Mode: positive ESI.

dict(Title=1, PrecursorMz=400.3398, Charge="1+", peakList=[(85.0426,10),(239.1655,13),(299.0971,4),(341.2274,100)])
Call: Composition C23H46NO4+; not identified further. This scan alone may not settle the call. Much of the strong signal is not assigned to this ion. It comes off at 427 s.

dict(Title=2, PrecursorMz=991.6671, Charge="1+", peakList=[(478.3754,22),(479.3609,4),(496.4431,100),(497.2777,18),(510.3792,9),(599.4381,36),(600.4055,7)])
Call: Composition C48H101N2O14P2+; not identified further. This scan alone may not settle the call. It comes off at 441 s.

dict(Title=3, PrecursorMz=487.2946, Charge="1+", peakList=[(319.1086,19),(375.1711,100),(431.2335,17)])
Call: [M+H]+ of C29H43O4P; best candidate, uncertain: CC(C)(C)c1cc2c(c(C(C)(C)C)c1)OP(=O)(O)Oc1c(cc(C(C)(C)C)cc1C(C)(C)C)C2. Likely class: Organic phosphoric acids and derivatives. It comes off at 351 s.
Chance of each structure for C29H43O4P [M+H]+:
CC(C)(C)c1cc2c(c(C(C)(C)C)c1)OP(=O)(O)Oc1c(cc(C(C)(C)C)cc1C(C)(C)C)C2, p=54%
CC(C)(C)c1ccc2c(C(C)(C)C)c1Cc1c(C(C)(C)C)ccc(c1C(C)(C)C)OP(=O)(O)O2, p=4%
COP1(=O)Oc2c(cc(C(C)(C)C)cc2C(C)(C)C)-c2cc(C(C)(C)C)cc(C(C)(C)C)c2O1, p=4%
CC(C)(C)c1cc2c(c(C(C)(C)C)c1)Cc1c(cc(C(C)(C)C)cc1C(C)(C)C)OP(=O)(O)O2, p=4%
not listed, p=34%
Peak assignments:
431.2335 C25H36O4P+
375.1711 C21H28O4P+
319.1086 C17H20O4P+

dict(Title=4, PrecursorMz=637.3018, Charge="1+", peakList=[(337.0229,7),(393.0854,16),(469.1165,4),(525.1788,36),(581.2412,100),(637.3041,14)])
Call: Best ion formula, uncertain: C33H51O8P2+. This ion alone may not settle the call. It comes off at 471 s.
Peak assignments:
637.3041 precursor
581.2412 C29H43O8P2+
525.1788 C25H35O8P2+
469.1165 C21H27O8P2+
393.0854 C15H23O8P2+
337.0229 C11H15O8P2+

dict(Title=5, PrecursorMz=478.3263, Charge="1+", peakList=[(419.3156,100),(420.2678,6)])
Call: Best ion formula, uncertain: C24H49NO6P+. It comes off at 442 s.

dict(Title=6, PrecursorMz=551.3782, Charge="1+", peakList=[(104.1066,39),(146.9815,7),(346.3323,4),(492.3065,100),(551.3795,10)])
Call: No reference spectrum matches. No confident formula. Losses from the precursor: C3H9N to 492.3065. By mass alone: 104.1066 C5H14NO+. It comes off at 457 s.

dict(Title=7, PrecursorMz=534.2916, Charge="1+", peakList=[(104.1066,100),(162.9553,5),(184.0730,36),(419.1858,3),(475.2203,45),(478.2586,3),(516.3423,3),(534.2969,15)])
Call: A weak lead: LPC 16:0, C24H50NO7P, [M+K]+. It comes off at 437 s.
Peak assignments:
534.2969 precursor
475.2203 C21H41KO7P+
162.9553 C2H5KO4P+
104.1066 C5H14NO+

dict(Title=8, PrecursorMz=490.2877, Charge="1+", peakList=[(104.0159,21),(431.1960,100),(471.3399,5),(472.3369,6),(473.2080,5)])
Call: Best ion formula, uncertain: C22H46NNaO7P+. Much of the strong signal is not assigned to this ion. It comes off at 371 s.

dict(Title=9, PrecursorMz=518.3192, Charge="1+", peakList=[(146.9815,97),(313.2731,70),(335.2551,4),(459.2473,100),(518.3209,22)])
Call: A weak lead: LPC 16:0, C24H50NO7P, [M+Na]+. It comes off at 424 s.
Peak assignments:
518.3209 precursor
459.2473 C21H41NaO7P+
313.2731 C19H37O3+
146.9815 C2H5NaO4P+

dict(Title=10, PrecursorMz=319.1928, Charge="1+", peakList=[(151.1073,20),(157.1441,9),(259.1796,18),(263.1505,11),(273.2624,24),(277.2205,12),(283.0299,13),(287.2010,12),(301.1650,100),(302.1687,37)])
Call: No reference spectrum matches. No confident formula. By mass alone: 157.1441 C7H17N4+, 151.1073 C5H15N2O3+. It comes off at 489 s.

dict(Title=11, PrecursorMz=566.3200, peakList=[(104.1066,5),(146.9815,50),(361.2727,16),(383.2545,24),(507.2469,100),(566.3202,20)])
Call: Likely the lipid LPC 20:4 (C28H50NO7P, [M+Na]+). It comes off at 385 s.
Peak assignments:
566.3202 precursor
507.2469 C25H41NaO7P+
361.2727 C23H37O3+
146.9815 C2H5NaO4P+
104.1066 C5H14NO+

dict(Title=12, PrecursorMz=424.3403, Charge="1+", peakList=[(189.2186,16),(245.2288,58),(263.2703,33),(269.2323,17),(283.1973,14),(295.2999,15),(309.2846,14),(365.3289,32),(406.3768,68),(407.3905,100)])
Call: Best ion formula, uncertain: C25H46NO4+. It comes off at 394 s.

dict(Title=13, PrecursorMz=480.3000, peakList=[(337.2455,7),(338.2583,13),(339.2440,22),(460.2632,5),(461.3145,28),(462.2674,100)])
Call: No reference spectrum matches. Formula candidates: C30H43NO2P+, score 0.09. It comes off at 418 s.

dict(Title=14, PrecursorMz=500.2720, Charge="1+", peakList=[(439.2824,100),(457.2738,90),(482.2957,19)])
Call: Composition C23H44NNaO7P+; not identified further. This scan alone may not settle the call. Much of the strong signal is not assigned to this ion. It comes off at 417 s.

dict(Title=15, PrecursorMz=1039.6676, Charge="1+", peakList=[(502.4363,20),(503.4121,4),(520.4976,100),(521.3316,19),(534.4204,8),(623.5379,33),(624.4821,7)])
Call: Best ion formula, uncertain: C52H101N2O14P2+. This scan alone may not settle the call. Much of the strong signal is not assigned to this ion. It comes off at 403 s.

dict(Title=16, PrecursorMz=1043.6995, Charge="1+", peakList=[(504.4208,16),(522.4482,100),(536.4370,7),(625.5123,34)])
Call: Composition C52H105N2O14P2+; not identified further. This scan alone may not settle the call. Much of the strong signal is not assigned to this ion. It comes off at 459 s.

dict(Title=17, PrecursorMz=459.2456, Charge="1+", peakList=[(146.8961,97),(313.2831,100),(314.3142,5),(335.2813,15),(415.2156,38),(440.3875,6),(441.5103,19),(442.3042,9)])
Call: Best ion formula, uncertain: C21H41NaO7P+. This scan alone may not settle the call. It comes off at 445 s.

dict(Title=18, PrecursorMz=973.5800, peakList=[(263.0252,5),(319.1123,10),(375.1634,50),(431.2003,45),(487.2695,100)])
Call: Best ion formula, uncertain: C58H87O8P2+. This scan alone may not settle the call. It comes off at 356 s.

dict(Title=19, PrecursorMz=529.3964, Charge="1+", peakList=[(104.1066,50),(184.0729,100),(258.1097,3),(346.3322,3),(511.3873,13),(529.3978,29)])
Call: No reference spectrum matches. Formula candidates: C32H53N2O4+, score 0.83. The first would be C32H52N2O4 as [M+H]+. If C32H53N2O4+: main product ions: 511.3873 C32H51N2O3+, 104.1066 C5H14NO+. Losses from the precursor: H2O to 511.3873. It comes off at 462 s.

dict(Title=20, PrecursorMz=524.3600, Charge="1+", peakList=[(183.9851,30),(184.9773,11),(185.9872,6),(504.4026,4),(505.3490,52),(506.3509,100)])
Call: Best ion formula, uncertain: C26H53NO7P+. What was isolated is the M+2 isotope of that ion. It comes off at 456 s.

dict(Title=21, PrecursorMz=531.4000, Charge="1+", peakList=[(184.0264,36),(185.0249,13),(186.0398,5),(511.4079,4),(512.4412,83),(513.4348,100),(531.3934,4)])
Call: Best ion formula, uncertain: C33H55O5+. This scan alone may not settle the call. Much of the strong signal is not assigned to this ion. It comes off at 456 s.

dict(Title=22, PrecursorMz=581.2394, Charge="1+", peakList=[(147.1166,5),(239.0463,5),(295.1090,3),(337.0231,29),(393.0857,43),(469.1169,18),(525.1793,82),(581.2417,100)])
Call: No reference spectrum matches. Formula candidates: C29H43O8P2+, score 0.22. Losses from the precursor: C4H8 to 525.1793. By mass alone: 147.1166 C11H15+. It comes off at 474 s.

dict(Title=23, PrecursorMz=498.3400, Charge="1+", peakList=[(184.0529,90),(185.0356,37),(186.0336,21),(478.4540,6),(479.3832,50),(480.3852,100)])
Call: Best ion formula, uncertain: C27H48NO7+. This scan alone may not settle the call. Much of the strong signal is not assigned to this ion. It comes off at 428 s.

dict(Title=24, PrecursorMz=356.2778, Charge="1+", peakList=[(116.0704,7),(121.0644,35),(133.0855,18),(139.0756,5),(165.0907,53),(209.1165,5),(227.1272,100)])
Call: [M+NH4]+ of C20H34O4; best candidate, uncertain: CC(C)(C)CC(C)(C)c1ccc(OCCOCCOCCO)cc1. Likely class: Benzene and substituted derivatives. It comes off at 380 s.
Chance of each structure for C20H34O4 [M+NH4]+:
CC(C)(C)CC(C)(C)c1ccc(OCCOCCOCCO)cc1, p=65%
CCCCCC(C)(C)c1ccc(OCCOCCOCCO)cc1, p=6%
not listed, p=29%
Peak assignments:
227.1272 C12H19O4+
165.0907 C10H13O2+
139.0756 C8H11O2+
121.0644 C8H9O+

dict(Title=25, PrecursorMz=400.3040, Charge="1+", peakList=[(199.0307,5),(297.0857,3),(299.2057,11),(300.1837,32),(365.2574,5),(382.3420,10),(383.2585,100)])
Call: Best ion formula, uncertain: C22H42NO5+. This scan alone may not settle the call. Much of the strong signal is not assigned to this ion. It comes off at 377 s.

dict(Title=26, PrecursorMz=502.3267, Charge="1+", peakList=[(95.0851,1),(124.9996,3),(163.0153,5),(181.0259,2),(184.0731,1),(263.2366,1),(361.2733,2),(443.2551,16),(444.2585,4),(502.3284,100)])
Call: Best ion formula, uncertain: C26H49NO6P+. It comes off at 406 s.
Peak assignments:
502.3284 precursor
443.2551 C23H40O6P+
361.2733 C23H37O3+
184.0731 C5H15NO4P+
181.0259 C5H10O5P+
163.0153 C5H8O4P+
124.9996 C2H6O4P+
95.0851 C7H11+

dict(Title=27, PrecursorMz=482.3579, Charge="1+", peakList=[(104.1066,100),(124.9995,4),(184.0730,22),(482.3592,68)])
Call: Likely the lipid LPC O-16:0 (C24H52NO6P, [M+H]+). It comes off at 484 s.
Peak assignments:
482.3592 precursor
184.0730 C5H15NO4P+
124.9995 C2H6O4P+
104.1066 C5H14NO+

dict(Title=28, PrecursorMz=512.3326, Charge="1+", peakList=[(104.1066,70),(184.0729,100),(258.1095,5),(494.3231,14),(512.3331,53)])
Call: A weak lead: LPC 16:0;O, C24H50NO8P, [M+H]+. It comes off at 391 s.
Peak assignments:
512.3331 precursor
494.3231 C24H49NO7P+
258.1095 C8H21NO6P+
184.0729 C5H15NO4P+
104.1066 C5H14NO+

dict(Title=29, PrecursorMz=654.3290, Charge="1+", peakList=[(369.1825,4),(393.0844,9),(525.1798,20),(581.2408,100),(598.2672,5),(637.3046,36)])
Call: Best ion formula, uncertain: C33H54NO8P2+. It comes off at 462 s.
Chance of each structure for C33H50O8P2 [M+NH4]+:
CC(C)(C)c1ccc(OP2(=O)OCC3(CO2)COP(=O)(Oc2ccc(C(C)(C)C)cc2C(C)(C)C)OC3)c(C(C)(C)C)c1, p=33%
not listed, p=67%
Peak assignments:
637.3046 C33H51O8P2+
598.2672 C29H46NO8P2+
581.2408 C29H43O8P2+
525.1798 C25H35O8P2+
393.0844 C15H23O8P2+
369.1825 C19H30O5P+

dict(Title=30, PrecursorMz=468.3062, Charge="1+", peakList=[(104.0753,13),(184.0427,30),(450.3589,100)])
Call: Composition C22H47NO7P+; not identified further. This scan alone may not settle the call. Much of the strong signal is not assigned to this ion. It comes off at 363 s.

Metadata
Species: Homo sapiens
Mass spectrometer: LTQ Velos ETD
Study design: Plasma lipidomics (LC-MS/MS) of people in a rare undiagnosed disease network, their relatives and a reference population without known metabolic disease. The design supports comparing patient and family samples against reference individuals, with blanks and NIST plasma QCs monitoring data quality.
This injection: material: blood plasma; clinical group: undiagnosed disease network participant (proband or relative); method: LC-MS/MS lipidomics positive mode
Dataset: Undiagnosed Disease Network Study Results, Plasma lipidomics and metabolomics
